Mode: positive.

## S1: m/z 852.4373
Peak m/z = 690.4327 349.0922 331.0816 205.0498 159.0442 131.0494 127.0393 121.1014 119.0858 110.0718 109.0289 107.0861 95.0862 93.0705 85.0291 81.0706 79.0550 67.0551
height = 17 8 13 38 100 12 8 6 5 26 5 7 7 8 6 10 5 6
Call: Small ions: 127.0393 C6H7O3+, 121.1014 C9H13+, 119.0858 C9H11+, 110.0718 C5H8N3+, 109.0289 C6H5O2+, 107.0861 C8H11+, 95.0862 C7H11+, 93.0705 C7H9+, 85.0291 C4H5O2+, 81.0706 C6H9+, 79.0550 C6H7+. Collision energy 27.5.

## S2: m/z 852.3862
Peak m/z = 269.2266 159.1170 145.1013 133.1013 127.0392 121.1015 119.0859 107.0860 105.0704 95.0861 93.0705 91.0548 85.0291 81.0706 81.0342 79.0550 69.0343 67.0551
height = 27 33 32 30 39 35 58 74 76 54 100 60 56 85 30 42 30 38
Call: Small ions: 159.1170 C12H15+, 145.1013 C11H13+, 133.1013 C10H13+, 127.0392 C6H7O3+, 121.1015 C9H13+, 119.0859 C9H11+, 107.0860 C8H11+, 105.0704 C8H9+, 95.0861 C7H11+, 93.0705 C7H9+, 91.0548 C7H7+, 85.0291 C4H5O2+, 81.0706 C6H9+, 81.0342 C5H5O+, 79.0550 C6H7+. Collision energy 27.5.

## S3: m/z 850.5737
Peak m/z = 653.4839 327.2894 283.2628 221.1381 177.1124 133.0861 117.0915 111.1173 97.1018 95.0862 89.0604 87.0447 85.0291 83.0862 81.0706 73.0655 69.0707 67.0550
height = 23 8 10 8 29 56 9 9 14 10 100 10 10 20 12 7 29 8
ann = [C34H69O11+ (C6H15NO6 lost)] [C20H39O3+] - [C10H21O5+] [C8H17O4+] [C6H13O3+] [C6H13O2+] [C8H15+] [C7H13+] [C7H11+] [C4H9O2+] [C4H7O2+] [C4H5O2+] [C6H11+] [C6H9+] [C4H9O+] [C5H9+] [C5H7+]
Call: Best ion formula, uncertain: C40H84NO17+. Estimated probability 0.59. Collision energy 27.5.
Chance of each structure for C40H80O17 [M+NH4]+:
  CCCCCCCCCCOCCOCCOCCOCCOCCOCCOCCOCCOCCOCCOCCOCCOCCOCCOCC(=O)O: 21%
  not listed: 79%

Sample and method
Organism listed for the study: Lycium chinense
Instrument: Q Exactive
Study: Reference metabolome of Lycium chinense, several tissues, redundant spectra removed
